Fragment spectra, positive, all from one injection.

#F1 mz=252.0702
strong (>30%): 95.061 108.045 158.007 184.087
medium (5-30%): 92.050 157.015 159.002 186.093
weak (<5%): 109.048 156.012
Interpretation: Low-mass fragments fit 108.045 C6H6NO+, 92.050 C6H6N+. No formula scored well. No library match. Observed at 89 s.

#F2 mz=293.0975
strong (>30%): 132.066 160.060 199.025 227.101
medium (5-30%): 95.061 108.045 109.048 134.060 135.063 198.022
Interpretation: [M+H]+ of C10H16N2O8; best candidate, uncertain: EDTA, O=C(O)CN(CCN(CC(=O)O)CC(=O)O)CC(=O)O. Observed at 145 s.
Annotated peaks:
- 95.061 C5H7N2+
- 108.045 C6H6NO+
- 132.066 C5H10NO3+
- 134.060 C8H8NO+
- 160.060 C6H10NO4+
- 199.025 C8H7O6+
Chance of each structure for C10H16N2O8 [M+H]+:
- 58% EDTA, O=C(O)CN(CCN(CC(=O)O)CC(=O)O)CC(=O)O
- 42% not listed

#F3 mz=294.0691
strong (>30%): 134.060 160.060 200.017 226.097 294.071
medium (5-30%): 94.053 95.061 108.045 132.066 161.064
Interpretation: Low-mass fragments fit 132.066 C5H10NO3+, 108.045 C6H6NO+, 95.061 C5H7N2+. No formula scored well. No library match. Observed at 145 s.

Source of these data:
Source: Homo sapiens
MS platform: Q Exactive
Study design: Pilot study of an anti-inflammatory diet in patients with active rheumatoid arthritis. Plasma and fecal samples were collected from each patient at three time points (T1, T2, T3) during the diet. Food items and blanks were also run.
Sample: extract: methanol-water (1:1); treatment: anti-inflammatory diet; clinical group: rheumatoid arthritis; method: C18 reverse phase, ESI positive, Q Exactive; time: visit T1; material: blood plasma
Study: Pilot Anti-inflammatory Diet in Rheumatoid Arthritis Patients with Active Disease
